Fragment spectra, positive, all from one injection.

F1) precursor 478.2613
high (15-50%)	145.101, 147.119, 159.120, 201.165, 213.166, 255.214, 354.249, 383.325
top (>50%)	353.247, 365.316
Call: Ion C26H40NO5S+, likely [M+H]+ of C26H39NO5S; structure open. This scan alone may not settle the call. It comes off at 5.2 min.
Peak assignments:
- 353.247 C24H33O2+
- 213.166 C16H21+
- 201.165 C15H21+
- 159.120 C9H19S+
- 147.119 C11H15+
- 145.101 C11H13+

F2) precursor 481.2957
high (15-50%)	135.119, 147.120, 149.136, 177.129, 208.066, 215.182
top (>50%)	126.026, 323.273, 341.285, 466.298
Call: Ion C27H45O5S+, likely [M+H-2H2O]+ of C27H48O7S; structure open. Likely class: Steroids and steroid derivatives. This scan alone may not settle the call. It comes off at 5.3 min.
Peak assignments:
- 341.285 C24H37O+
- 323.273 C24H35+
- 215.182 C16H23+
- 177.129 C12H17O+
- 135.119 C10H15+

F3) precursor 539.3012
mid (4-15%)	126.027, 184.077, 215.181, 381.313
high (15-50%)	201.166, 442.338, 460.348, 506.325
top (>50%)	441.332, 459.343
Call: Ion C27H48NaO7S+, likely [M+Na]+ of C27H48O7S; structure open. It comes off at 5.3 min.
Peak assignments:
- 459.343 C27H48NaO4+ (SO3 lost)
- 381.313 C25H42NaO+
- 215.181 C16H23+
- 201.166 C15H21+

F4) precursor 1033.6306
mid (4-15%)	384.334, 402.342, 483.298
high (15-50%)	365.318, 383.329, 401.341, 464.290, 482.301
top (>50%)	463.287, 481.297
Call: Ion formula probably C54H97O14S2+. Likely class: Steroids and steroid derivatives. It comes off at 5.4 min.
Peak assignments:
- 401.341 C27H45O2+

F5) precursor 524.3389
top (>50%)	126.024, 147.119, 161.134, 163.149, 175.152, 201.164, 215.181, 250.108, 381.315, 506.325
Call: Fragments with one fitting formula: 161.134 C12H17+, 147.119 C11H15+. It comes off at 5.4 min.

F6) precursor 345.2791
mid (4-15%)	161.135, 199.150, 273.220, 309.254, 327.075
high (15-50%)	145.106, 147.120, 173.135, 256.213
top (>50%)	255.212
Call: Ion formula probably C23H37O2+. This scan alone may not settle the call. It comes off at 5.5 min.
Peak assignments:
- 255.212 C19H27+ (C4H10O2 lost)
- 199.150 C15H19+
- 173.135 C13H17+

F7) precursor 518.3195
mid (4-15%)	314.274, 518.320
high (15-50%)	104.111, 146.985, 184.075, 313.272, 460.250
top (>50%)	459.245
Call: Ion formula C24H50NNaO7P+; adduct and structure open. This scan alone may not settle the call. It comes off at 5.9 min.

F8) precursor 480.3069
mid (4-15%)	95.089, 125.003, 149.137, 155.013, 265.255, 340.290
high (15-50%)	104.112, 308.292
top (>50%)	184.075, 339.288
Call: Ion formula C23H47NO7P+; adduct and structure open. This scan alone may not settle the call. It comes off at 6.0 min.

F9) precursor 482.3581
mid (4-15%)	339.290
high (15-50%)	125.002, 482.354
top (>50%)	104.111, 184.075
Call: Likely the lipid LPC O-16:0 (C24H52NO6P, [M+H]+). It comes off at 6.0 min.
Peak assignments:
- 339.290 C21H39O3+
- 184.075 C5H15NO4P+
- 125.002 C2H6O4P+

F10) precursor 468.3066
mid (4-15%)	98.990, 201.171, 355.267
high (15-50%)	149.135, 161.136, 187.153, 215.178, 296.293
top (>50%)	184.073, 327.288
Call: Ion formula C22H47NO7P+; adduct and structure open. This scan alone may not settle the call. It comes off at 6.1 min.

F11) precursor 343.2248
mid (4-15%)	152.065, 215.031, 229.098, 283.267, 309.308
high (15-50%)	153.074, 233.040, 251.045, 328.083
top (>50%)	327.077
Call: Ion formula probably C20H32NaO3+. This scan alone may not settle the call. Some main peaks are unassigned, so the spectrum may be mixed. It comes off at 6.1 min.

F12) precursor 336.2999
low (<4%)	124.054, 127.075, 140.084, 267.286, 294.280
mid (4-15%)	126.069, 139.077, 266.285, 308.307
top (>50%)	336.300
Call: Ion formula probably C20H38N3O+. This scan alone may not settle the call. It comes off at 6.1 min.

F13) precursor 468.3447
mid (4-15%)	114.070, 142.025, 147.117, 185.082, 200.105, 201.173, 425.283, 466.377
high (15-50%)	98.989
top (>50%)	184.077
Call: Ion formula probably C23H51NO6P+. It comes off at 6.5 min.

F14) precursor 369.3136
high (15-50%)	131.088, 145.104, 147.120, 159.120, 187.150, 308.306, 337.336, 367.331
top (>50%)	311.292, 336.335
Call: Ion formula C26H41O+; adduct and structure open. This scan alone may not settle the call. Some main peaks are unassigned, so the spectrum may be mixed. It comes off at 6.5 min.

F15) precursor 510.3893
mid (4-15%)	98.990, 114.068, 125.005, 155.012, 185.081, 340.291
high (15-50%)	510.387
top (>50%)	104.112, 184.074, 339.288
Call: Ion formula C26H57NO6P+; adduct and structure open. This scan alone may not settle the call. It comes off at 6.6 min.

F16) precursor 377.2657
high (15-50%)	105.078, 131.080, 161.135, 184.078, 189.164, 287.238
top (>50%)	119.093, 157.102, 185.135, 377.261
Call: Fragments with one fitting formula: 157.102 C12H13+. It comes off at 6.8 min.

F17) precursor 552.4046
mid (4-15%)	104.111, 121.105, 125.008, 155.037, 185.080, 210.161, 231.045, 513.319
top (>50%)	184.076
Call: Ion C28H59NO7P+, likely [M+H]+ of C28H58NO7P; structure open. Likely class: Glycerophospholipids. It comes off at 7.0 min.

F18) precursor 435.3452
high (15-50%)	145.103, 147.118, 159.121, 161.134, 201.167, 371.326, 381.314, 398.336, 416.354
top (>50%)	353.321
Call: Ion formula probably C27H47O4+. It comes off at 7.5 min.

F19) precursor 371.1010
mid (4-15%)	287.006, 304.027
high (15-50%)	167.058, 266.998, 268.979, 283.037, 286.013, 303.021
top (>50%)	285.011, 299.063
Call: Reads as siloxane background ion. It comes off at 7.6 min.

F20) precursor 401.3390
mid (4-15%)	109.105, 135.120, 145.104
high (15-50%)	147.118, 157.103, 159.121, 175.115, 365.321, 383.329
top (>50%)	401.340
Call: Ion formula C27H45O2+; adduct and structure open. This scan alone may not settle the call. It comes off at 8.0 min.

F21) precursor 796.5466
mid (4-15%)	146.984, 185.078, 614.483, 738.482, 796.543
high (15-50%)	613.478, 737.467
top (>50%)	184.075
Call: Ion formula probably C42H80NNaO9P+. It comes off at 8.2 min.

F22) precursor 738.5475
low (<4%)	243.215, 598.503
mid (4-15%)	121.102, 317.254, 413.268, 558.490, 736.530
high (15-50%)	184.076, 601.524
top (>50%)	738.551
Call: Ion C42H77NO7P+, likely [M+H]+ of C42H76NO7P; structure open. Likely class: Glycerophospholipids. This scan alone may not settle the call. It comes off at 8.5 min.
Peak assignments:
- 738.551 precursor
- 601.524 C39H69O4+
- 558.490 C36H64NO3+
- 413.268 C19H42O7P+
- 121.102 C9H13+

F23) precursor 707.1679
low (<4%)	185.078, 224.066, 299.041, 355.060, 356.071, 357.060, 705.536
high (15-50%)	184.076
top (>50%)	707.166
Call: Reads as siloxane background ion. This scan alone may not settle the call. It comes off at 8.5 min.

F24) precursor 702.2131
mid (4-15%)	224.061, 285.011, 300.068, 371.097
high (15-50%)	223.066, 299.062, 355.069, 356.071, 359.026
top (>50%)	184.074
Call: Reads as siloxane background ion. It comes off at 8.5 min.

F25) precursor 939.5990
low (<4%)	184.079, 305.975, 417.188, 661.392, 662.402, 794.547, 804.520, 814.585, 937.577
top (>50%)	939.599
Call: Ion formula probably C51H88O13P+. This scan alone may not settle the call. It comes off at 8.6 min.

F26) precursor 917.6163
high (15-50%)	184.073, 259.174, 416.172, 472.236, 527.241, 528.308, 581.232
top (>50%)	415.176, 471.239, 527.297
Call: [M+H]+ of C56H84O10; best candidate, uncertain: CC(C)(C)c1cc(CCC(=O)OCC(CO)(COC(=O)CCc2cc(C(C)(C)C)c(O)c(C(C)(C)C)c2)COC(=O)CCc2cc(C(C)(C)C)c(O)c(C(C)(C)C)c2)cc(C(C)(C)C)c1O. This scan alone may not settle the call. It comes off at 8.6 min.
Ranked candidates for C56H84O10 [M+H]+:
- CC(C)(C)c1cc(CCC(=O)OCC(CO)(COC(=O)CCc2cc(C(C)(C)C)c(O)c(C(C)(C)C)c2)COC(=O)CCc2cc(C(C)(C)C)c(O)c(C(C)(C)C)c2)cc(C(C)(C)C)c1O (0.68)
- none of these (0.32)

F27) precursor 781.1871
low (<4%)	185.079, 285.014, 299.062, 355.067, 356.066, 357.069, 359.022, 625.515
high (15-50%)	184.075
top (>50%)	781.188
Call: Reads as siloxane background ion. This scan alone may not settle the call. It comes off at 8.9 min.

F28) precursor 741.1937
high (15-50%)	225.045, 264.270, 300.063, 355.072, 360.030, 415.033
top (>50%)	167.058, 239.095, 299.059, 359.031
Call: Reads as siloxane background ion. It comes off at 8.9 min.

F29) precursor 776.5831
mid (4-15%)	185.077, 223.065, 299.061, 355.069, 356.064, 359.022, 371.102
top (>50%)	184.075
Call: Likely the lipid PC 34:1;O (C42H82NO9P, [M+H]+). It comes off at 8.9 min.
Peak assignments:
- 184.075 C5H15NO4P+

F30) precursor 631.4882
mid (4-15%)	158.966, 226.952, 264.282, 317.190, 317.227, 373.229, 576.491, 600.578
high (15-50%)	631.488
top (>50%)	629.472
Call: Ion formula C37H68NaO6+; adduct and structure open. This scan alone may not settle the call. It comes off at 9.0 min.

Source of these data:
Source given for the study: animalia
Acquired on: maXis
Preparation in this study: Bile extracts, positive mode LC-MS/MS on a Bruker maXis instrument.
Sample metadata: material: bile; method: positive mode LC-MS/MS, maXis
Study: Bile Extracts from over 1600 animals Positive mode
